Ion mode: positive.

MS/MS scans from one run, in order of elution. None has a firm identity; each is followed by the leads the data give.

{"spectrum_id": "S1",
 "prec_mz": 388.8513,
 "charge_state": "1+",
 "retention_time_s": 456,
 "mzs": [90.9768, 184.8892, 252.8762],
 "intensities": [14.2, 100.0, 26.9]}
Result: Likely inorganic or metal-containing ion.

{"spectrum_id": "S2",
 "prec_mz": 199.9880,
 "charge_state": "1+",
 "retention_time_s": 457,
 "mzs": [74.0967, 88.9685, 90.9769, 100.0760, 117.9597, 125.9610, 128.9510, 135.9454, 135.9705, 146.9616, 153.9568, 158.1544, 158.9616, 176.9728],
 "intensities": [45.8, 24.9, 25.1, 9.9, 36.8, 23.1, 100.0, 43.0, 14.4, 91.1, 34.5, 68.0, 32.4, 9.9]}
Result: Likely inorganic or metal-containing ion.

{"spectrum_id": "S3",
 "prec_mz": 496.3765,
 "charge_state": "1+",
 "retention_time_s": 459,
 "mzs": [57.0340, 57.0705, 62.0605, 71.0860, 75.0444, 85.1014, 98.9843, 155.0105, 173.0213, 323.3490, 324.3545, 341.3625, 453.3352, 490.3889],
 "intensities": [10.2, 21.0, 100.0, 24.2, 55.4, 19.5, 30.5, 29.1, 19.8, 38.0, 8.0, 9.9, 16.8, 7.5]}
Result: Likely formula C25H54NO6P ([M+H]+, ion C25H55NO6P+).
Peak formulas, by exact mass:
453.3352 C23H50O6P+ (loss of C2H5N)
173.0213 C3H10O6P+
155.0105 C3H8O5P+
98.9843 H4O4P+
85.1014 C6H13+
75.0444 C3H7O2+
71.0860 C5H11+
62.0605 C2H8NO+
57.0705 C4H9+
57.0340 C3H5O+

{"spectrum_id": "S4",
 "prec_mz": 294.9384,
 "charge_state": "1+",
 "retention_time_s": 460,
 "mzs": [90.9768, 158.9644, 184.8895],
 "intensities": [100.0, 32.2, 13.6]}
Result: Likely inorganic or metal-containing ion.

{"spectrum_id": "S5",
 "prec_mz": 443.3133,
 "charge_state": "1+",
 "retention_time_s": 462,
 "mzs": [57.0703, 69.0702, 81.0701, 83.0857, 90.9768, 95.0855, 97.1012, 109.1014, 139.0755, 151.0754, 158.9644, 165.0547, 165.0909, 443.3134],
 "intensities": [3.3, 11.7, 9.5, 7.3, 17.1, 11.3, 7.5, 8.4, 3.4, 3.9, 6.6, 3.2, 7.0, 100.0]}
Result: Small ions: 109.1014 C8H13+, 97.1012 C7H13+, 95.0855 C7H11+, 83.0857 C6H11+, 81.0701 C6H9+, 69.0702 C5H9+, 57.0703 C4H9+. Formula: undetermined. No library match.

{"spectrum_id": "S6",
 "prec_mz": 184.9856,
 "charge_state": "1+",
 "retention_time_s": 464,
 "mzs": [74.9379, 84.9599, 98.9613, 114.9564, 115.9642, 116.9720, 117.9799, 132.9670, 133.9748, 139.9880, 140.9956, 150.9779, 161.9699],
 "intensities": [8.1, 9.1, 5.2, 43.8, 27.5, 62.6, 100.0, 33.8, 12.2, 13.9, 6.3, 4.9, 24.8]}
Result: Likely inorganic or metal-containing ion.

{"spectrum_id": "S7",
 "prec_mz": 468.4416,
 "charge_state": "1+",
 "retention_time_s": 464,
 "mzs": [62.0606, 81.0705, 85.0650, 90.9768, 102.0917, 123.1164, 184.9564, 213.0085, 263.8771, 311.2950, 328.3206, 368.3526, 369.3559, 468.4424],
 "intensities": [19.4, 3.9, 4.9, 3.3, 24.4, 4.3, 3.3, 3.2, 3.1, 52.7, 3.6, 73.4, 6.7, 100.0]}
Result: Likely CCCCCCCCCCCCCCCCCC(=O)OCCN1C(C)(C)CC(O)CC1(C)C or a close isomer (C29H57NO3, [M+H]+). Class: Fatty Acyls.
Chance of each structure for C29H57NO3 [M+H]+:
CCCCCCCCCCCCCCCCCC(=O)OCCN1C(C)(C)CC(O)CC1(C)C, p=71%
something else, p=29%
Peak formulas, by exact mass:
468.4424 C29H58NO3+ (precursor)
368.3526 C23H46NO2+ (loss of C6H12O)
328.3206 C20H42NO2+ (loss of C9H16O)
311.2950 C20H39O2+ (loss of C9H19NO)
123.1164 C9H15+
102.0917 C5H12NO+
85.0650 C5H9O+
81.0705 C6H9+
62.0606 C2H8NO+

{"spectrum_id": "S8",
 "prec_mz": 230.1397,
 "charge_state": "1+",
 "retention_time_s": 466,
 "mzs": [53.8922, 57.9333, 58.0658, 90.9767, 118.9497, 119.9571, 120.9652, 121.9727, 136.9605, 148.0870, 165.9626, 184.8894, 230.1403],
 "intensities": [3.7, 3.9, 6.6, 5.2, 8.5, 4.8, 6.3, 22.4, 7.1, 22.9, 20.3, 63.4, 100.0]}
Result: Small ions: 148.0870 C8H10N3+, 58.0658 C3H8N+. Formula: undetermined. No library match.

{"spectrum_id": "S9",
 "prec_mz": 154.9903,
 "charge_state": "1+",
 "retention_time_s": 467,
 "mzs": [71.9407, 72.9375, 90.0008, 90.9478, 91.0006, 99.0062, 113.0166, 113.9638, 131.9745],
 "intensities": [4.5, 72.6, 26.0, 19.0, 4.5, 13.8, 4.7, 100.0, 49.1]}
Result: Likely iron adduct ion: FeC4H7N2O+.

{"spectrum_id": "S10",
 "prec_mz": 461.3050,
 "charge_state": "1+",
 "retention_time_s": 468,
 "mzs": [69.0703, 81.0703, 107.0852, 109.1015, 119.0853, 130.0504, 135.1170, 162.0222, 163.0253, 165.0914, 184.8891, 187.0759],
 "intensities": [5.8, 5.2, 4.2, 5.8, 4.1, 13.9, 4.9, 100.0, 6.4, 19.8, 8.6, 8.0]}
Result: Small ions: 130.0504 C5H8NO3+, 109.1015 C8H13+, 81.0703 C6H9+, 69.0703 C5H9+. Ranked ion formulas (unconfirmed): C23H45N2O5S+ 0.20. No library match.

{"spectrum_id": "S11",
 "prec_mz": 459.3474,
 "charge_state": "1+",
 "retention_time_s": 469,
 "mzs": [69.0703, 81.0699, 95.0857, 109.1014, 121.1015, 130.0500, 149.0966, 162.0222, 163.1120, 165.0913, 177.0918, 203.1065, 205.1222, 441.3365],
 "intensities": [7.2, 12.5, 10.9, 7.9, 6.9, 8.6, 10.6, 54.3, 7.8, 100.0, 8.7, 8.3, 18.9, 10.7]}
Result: Likely formula C29H46O4 ([M+H]+, ion C29H47O4+).
Chance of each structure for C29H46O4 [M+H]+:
CC(=CCCC(C)CCCC(C)CCCC1(C)CCc2c(C)c(O)c(C)c(C)c2O1)C(=O)O (in silico), p=14%
Cc1c(C)c2c(c(C=O)c1O)CCC(C)(C(=O)CCC(C)CCCC(C)CCCC(C)C)O2, p=10%
something else, p=76%
Peak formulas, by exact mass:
441.3365 C29H45O3+ (loss of H2O)
205.1222 C13H17O2+
203.1065 C13H15O2+
177.0918 C11H13O2+
165.0913 C10H13O2+
163.1120 C11H15O+
149.0966 C10H13O+
121.1015 C9H13+
109.1014 C8H13+
95.0857 C7H11+
81.0699 C6H9+
69.0703 C5H9+

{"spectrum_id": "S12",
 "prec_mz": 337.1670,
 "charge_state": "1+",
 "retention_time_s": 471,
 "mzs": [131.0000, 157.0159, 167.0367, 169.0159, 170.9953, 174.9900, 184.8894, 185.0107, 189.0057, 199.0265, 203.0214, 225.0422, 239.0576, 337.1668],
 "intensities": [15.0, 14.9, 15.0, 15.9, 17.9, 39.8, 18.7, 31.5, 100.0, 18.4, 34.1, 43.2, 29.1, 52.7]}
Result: Likely metal adduct ion.

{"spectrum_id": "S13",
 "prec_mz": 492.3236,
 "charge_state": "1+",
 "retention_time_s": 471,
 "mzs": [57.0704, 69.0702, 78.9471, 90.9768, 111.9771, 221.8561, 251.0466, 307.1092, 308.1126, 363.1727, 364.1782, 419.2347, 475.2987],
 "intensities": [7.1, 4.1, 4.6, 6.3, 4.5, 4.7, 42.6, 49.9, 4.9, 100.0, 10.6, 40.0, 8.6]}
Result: [M+NH4]+ of C28H43O4P; best candidate, uncertain: bis(2,4-ditert-butylphenyl) hydrogen phosphate, CC(C)(C)c1ccc(OP(=O)(O)Oc2ccc(C(C)(C)C)cc2C(C)(C)C)c(C(C)(C)C)c1.
Chance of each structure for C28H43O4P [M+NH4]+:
bis(2,4-ditert-butylphenyl) hydrogen phosphate, CC(C)(C)c1ccc(OP(=O)(O)Oc2ccc(C(C)(C)C)cc2C(C)(C)C)c(C(C)(C)C)c1, p=64%
bis(2,6-ditert-butylphenyl) hydrogen phosphate, CC(C)(C)c1cccc(C(C)(C)C)c1OP(=O)(O)Oc1c(C(C)(C)C)cccc1C(C)(C)C, p=4%
bis(3,5-ditert-butylphenyl) hydrogen phosphate, CC(C)(C)c1cc(OP(=O)(O)Oc2cc(C(C)(C)C)cc(C(C)(C)C)c2)cc(C(C)(C)C)c1, p=3%
something else, p=29%
Peak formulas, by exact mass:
475.2987 C28H44O4P+ (loss of NH3)
419.2347 C24H36O4P+ (loss of C4H11N)
363.1727 C20H28O4P+ (loss of C8H19N)
307.1092 C16H20O4P+ (loss of C12H27N)
251.0466 C12H12O4P+
69.0702 C5H9+
57.0704 C4H9+

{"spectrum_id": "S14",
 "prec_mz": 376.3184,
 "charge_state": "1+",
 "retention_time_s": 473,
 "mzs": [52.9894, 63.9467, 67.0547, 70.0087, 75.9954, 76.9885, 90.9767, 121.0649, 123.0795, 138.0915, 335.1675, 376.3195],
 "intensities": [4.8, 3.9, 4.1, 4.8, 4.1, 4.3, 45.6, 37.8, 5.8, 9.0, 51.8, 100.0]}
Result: Ion formula C22H43NNaO2+; adduct and structure open. Another ion of the same compound would help confirm this.

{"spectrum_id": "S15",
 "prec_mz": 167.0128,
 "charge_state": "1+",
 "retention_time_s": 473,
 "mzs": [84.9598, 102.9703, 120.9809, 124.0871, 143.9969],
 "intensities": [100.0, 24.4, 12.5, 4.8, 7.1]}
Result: Likely inorganic or metal-containing ion.

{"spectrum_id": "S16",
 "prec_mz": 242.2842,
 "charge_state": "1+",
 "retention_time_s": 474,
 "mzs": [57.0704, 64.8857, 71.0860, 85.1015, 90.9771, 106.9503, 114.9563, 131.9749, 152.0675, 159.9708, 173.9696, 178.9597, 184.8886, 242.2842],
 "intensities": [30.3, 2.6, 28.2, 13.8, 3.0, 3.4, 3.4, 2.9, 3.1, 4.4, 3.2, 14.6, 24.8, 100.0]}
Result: Ion formula C16H36N+; adduct and structure open. A better scan would help confirm this.
Peak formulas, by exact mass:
242.2842 C16H36N+ (precursor)
85.1015 C6H13+ (loss of C10H23N)
71.0860 C5H11+ (loss of C11H25N)
57.0704 C4H9+ (loss of C12H27N)

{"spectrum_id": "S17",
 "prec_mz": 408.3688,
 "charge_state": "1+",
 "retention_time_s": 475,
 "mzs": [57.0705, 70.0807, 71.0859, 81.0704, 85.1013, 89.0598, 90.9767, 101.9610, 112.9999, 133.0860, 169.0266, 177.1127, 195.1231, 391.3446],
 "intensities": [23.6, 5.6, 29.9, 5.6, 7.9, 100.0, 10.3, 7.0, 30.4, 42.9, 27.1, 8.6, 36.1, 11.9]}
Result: Tentative composition C22H50NO5+.
Chance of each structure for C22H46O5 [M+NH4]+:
2-[2-[2-(2-tetradecoxyethoxy)ethoxy]ethoxy]ethanol, CCCCCCCCCCCCCCOCCOCCOCCOCCO, p=28%
CCCCCCCCCCCCC(C)OCCOCCOCCOCCO (in silico), p=3%
something else, p=69%
Peak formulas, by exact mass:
195.1231 C8H19O5+
85.1013 C6H13+
81.0704 C6H9+
71.0859 C5H11+
57.0705 C4H9+

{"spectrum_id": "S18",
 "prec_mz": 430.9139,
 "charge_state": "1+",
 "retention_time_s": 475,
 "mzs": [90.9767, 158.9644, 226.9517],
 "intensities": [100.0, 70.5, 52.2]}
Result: Likely salt cluster ion: C6H6O12Na7+.

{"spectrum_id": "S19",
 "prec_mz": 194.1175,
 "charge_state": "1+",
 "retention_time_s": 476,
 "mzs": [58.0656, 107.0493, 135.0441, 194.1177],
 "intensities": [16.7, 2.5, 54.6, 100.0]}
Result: [M]+ of C11H16NO2; best candidate, uncertain: (4-carboxyphenyl)methyl-trimethylazanium, C[N+](C)(C)Cc1ccc(C(=O)O)cc1.
Chance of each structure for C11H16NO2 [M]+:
(4-carboxyphenyl)methyl-trimethylazanium, C[N+](C)(C)Cc1ccc(C(=O)O)cc1, p=58%
(3-carboxyphenyl)methyl-trimethylazanium, C[N+](C)(C)Cc1cccc(C(=O)O)c1, p=6%
something else, p=36%
Peak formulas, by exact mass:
194.1177 C11H16NO2+ (precursor)
135.0441 C8H7O2+ (loss of C3H9N)
107.0493 C7H7O+ (loss of C4H9NO)
58.0656 C3H8N+ (loss of C8H8O2)

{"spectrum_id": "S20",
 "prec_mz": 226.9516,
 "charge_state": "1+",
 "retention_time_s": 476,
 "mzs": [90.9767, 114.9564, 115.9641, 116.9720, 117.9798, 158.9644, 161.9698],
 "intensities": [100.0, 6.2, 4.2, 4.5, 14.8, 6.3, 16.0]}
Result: Likely inorganic or metal-containing ion.

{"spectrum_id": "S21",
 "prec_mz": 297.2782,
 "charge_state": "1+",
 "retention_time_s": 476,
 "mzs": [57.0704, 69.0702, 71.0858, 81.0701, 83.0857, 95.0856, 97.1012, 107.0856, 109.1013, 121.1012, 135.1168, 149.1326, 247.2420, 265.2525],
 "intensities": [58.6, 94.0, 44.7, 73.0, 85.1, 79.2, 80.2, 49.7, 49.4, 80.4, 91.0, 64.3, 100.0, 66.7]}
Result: A weak lead: FA 18:1 methyl ester, C19H36O2, [M+H]+.
Peak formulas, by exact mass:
265.2525 C18H33O+ (loss of CH4O)
247.2420 C18H31+ (loss of CH6O2)
149.1326 C11H17+ (loss of C8H20O2)
135.1168 C10H15+ (loss of C9H22O2)
121.1012 C9H13+ (loss of C10H24O2)
109.1013 C8H13+ (loss of C11H24O2)
107.0856 C8H11+ (loss of C11H26O2)
97.1012 C7H13+
95.0856 C7H11+
83.0857 C6H11+
81.0701 C6H9+
71.0858 C5H11+
69.0702 C5H9+
57.0704 C4H9+

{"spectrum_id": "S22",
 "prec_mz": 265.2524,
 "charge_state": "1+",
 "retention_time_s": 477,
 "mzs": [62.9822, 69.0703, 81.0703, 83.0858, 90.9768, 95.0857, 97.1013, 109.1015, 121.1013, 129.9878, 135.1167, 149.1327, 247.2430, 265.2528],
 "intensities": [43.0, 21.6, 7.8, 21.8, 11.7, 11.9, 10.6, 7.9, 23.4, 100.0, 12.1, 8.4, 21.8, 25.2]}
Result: Tentative composition C18H33O+. Some main peaks are unassigned, so the spectrum may be mixed.

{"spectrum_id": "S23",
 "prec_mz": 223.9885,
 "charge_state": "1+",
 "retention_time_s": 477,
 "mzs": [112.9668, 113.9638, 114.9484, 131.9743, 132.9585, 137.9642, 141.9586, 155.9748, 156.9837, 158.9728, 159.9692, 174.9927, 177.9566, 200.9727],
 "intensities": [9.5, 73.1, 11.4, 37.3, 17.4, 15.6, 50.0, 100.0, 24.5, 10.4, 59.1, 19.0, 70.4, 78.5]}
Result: Likely inorganic or metal-containing ion.

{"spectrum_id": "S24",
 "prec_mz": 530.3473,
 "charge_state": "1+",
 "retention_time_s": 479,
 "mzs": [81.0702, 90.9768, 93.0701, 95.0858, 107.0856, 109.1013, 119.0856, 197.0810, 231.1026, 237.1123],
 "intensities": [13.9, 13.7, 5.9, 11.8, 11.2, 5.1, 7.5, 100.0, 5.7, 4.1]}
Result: Tentative composition C31H48NO6+.
Peak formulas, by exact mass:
237.1123 C13H17O4+
231.1026 C14H15O3+
197.0810 C10H13O4+
119.0856 C9H11+
109.1013 C8H13+
107.0856 C8H11+
95.0858 C7H11+
93.0701 C7H9+
81.0702 C6H9+

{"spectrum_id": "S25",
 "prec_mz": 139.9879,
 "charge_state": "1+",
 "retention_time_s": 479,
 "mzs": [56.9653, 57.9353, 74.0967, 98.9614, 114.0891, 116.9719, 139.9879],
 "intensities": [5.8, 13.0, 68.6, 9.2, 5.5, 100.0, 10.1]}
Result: Likely inorganic or metal-containing ion. A better scan would help confirm this.

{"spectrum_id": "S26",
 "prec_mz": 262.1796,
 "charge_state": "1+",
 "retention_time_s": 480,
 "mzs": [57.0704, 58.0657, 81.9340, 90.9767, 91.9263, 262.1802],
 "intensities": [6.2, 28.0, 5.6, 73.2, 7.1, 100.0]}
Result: Tentative composition C16H24NO2+. A better scan would help confirm this.

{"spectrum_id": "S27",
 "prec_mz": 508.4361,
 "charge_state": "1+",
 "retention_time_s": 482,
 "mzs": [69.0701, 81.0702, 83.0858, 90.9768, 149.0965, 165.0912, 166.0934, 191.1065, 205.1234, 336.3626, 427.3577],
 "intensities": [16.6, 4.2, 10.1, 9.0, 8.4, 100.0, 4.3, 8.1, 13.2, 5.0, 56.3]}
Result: Likely formula C31H54O4 ([M+NH4]+, ion C31H58NO4+). Class: Prenol lipids.
Peak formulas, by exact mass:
427.3577 C29H47O2+ (loss of C2H11NO2)
336.3626 C23H46N+ (loss of C8H12O4)
205.1234 C13H17O2+
191.1065 C12H15O2+
165.0912 C10H13O2+
149.0965 C10H13O+
83.0858 C6H11+
81.0702 C6H9+
69.0701 C5H9+

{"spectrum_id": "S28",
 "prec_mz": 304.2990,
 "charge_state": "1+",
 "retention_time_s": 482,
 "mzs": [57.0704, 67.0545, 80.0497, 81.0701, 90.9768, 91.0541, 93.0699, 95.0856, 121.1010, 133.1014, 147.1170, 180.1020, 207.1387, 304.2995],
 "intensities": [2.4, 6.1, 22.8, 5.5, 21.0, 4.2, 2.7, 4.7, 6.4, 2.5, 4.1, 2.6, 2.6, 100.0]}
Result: Likely Cetylpyridinium, CCCCCCCCCCCCCCCC[n+]1ccccc1 or a close isomer (C21H38N, [M]+). Class: Pyridines and derivatives. A better scan would help confirm this.
Chance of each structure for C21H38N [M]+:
Cetylpyridinium, CCCCCCCCCCCCCCCC[n+]1ccccc1, p=83%
something else, p=17%
Peak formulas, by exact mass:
304.2995 C21H38N+ (precursor)
147.1170 C11H15+ (loss of C10H23N)
133.1014 C10H13+ (loss of C11H25N)
121.1010 C9H13+ (loss of C12H25N)
95.0856 C7H11+
93.0699 C7H9+
91.0541 C7H7+
81.0701 C6H9+
80.0497 C5H6N+
67.0545 C5H7+
57.0704 C4H9+

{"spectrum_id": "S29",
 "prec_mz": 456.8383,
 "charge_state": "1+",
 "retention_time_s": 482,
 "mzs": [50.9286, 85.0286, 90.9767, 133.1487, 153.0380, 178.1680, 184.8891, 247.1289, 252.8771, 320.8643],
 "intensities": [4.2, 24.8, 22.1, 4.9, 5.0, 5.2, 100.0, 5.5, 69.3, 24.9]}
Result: Likely inorganic or metal-containing ion.
